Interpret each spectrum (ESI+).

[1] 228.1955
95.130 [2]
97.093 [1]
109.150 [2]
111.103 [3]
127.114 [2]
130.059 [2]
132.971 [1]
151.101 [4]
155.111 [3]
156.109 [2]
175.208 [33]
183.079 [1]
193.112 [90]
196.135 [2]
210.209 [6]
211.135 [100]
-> Ion formula probably C13H26NO2+. This scan alone may not settle the call. Much of the strong signal is not assigned to this ion. RT = 5.7 min

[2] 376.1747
263.047 [25]
264.050 [35] C12H10NO6+ loss of C8H16
319.109 [32]
320.112 [100] C16H18NO6+ loss of C4H8
376.175 [73] C20H26NO6+ (precursor)
-> Ion formula probably C20H26NO6+. This scan alone may not settle the call. Estimated probability 0.69. RT = 5.8 min

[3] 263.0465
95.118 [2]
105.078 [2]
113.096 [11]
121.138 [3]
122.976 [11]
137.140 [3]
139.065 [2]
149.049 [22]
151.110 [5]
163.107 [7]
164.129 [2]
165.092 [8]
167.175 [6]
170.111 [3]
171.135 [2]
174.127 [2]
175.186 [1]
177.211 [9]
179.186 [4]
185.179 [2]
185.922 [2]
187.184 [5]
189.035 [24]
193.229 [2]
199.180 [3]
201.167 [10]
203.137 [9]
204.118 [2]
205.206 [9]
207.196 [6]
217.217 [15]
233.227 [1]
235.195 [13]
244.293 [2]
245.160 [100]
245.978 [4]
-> No formula scored well. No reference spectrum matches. RT = 6.1 min

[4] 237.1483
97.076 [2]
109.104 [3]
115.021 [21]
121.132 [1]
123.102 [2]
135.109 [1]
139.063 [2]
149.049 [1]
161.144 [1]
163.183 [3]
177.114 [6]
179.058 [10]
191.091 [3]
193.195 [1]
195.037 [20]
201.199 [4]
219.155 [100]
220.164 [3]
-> The ion is C14H21O3+. This scan alone may not settle the call. Much of the strong signal is not assigned to this ion. RT = 6.1 min

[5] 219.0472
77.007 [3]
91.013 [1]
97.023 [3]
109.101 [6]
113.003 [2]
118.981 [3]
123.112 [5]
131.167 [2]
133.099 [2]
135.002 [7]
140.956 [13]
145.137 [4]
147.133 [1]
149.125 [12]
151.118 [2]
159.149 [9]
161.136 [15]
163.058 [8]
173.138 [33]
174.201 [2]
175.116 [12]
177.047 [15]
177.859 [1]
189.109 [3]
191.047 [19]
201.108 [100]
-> The ion is C12H11O2S+. This scan alone may not settle the call. Much of the strong signal is not assigned to this ion. RT = 6.2 min

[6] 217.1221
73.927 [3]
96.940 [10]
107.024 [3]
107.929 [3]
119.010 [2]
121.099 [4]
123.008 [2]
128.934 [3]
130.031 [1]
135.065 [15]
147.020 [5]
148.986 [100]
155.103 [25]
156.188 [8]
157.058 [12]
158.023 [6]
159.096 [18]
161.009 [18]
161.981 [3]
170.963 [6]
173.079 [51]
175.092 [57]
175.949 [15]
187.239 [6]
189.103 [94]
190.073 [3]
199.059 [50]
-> The ion is C14H17O2+. This scan alone may not settle the call. Much of the strong signal is not assigned to this ion. RT = 6.3 min

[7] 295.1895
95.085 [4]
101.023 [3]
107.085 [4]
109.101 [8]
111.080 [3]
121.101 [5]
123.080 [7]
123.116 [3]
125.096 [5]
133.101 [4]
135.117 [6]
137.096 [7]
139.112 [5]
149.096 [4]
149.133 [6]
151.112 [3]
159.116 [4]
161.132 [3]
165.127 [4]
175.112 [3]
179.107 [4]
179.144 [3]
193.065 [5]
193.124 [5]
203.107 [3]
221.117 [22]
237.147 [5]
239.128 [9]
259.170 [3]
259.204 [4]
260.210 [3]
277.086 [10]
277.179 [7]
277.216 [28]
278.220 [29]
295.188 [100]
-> Losses from the precursor: H2O to 277.179, 2 H2O to 259.170, C4H8 to 239.128, C6H10O4 to 149.133. Small ions: 165.127 C11H17O+, 161.132 C12H17+, 159.116 C12H15+, 151.112 C10H15O+, 149.133 C11H17+, 149.096 C10H13O+, 139.112 C9H15O+, 137.096 C9H13O+, 135.117 C10H15+, 133.101 C10H13+, 125.096 C8H13O+, 123.116 C9H15+, 123.080 C8H11O+, 121.101 C9H13+, 111.080 C7H11O+, 109.101 C8H13+, 107.085 C8H11+, 101.023 C4H5O3+, 95.085 C7H11+. No formula scored well. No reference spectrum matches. RT = 6.3 min

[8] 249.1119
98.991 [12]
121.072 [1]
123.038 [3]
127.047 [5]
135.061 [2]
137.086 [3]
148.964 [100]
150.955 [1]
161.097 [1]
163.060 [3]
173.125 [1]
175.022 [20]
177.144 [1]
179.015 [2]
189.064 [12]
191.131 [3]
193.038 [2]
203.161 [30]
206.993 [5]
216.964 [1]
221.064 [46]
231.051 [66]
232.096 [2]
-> The ion is C14H17O4+. This scan alone may not settle the call. Much of the strong signal is not assigned to this ion. RT = 6.5 min

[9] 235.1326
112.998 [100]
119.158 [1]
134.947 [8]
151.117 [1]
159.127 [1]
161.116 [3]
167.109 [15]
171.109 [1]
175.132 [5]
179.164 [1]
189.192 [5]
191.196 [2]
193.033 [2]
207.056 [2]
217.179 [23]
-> Ion formula probably C14H19O3+. This scan alone may not settle the call. Much of the strong signal is not assigned to this ion. RT = 6.8 min

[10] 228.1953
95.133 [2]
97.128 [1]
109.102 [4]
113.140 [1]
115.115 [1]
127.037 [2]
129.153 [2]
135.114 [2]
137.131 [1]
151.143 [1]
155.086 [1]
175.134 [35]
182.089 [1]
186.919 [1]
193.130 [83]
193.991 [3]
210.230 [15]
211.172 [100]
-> Ion formula probably C13H26NO2+. RT = 6.9 min

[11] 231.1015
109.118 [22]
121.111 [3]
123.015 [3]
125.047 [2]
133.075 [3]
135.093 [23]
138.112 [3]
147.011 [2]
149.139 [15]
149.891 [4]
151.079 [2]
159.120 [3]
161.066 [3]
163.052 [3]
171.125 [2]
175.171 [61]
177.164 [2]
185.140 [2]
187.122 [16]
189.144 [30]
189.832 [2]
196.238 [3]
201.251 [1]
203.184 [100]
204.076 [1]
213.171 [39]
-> The ion is C14H15O3+. This scan alone may not settle the call. Much of the strong signal is not assigned to this ion. RT = 7.3 min

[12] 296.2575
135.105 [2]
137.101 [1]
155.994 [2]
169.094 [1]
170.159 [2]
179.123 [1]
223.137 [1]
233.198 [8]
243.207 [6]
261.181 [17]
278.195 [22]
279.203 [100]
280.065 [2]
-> The ion is C18H34NO2+. This scan alone may not settle the call. Much of the strong signal is not assigned to this ion. RT = 7.7 min

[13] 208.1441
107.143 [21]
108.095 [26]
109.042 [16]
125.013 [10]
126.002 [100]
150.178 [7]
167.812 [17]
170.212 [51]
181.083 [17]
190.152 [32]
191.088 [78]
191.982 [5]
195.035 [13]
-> Ion formula probably C11H18N3O+. This scan alone may not settle the call. Much of the strong signal is not assigned to this ion. RT = 7.7 min

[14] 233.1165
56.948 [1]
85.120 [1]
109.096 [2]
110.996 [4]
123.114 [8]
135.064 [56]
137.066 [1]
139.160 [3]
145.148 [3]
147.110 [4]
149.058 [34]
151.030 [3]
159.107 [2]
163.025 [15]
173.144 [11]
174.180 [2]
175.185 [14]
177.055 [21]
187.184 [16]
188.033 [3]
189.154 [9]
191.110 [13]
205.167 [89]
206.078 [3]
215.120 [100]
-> The ion is C14H17O3+. This scan alone may not settle the call. Much of the strong signal is not assigned to this ion. RT = 7.9 min

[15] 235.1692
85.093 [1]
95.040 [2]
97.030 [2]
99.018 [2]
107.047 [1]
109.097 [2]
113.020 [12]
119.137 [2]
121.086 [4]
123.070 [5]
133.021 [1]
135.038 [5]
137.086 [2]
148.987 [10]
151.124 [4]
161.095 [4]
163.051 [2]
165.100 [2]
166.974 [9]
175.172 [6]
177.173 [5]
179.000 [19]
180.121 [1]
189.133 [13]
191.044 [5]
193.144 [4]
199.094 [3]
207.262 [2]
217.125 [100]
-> The ion is C15H23O2+. This scan alone may not settle the call. Much of the strong signal is not assigned to this ion. RT = 7.9 min

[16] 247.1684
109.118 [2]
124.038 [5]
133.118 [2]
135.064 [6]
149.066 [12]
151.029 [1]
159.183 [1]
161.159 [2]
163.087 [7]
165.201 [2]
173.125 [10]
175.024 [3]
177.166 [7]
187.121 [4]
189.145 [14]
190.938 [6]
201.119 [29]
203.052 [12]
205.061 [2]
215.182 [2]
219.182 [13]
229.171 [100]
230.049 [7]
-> The ion is C16H23O2+. This scan alone may not settle the call. Much of the strong signal is not assigned to this ion. RT = 8.0 min

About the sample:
Organism or sample type: Homo sapiens
MS platform: LTQ Orbitrap Velos
Preparation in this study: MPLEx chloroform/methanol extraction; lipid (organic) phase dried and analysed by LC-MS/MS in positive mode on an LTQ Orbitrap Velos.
Sample metadata: method: lipidomics, positive mode; treatment: MERS-CoV delta4b mutant infection; material: Calu-3 2B4 cells; time: 18 hours
Project: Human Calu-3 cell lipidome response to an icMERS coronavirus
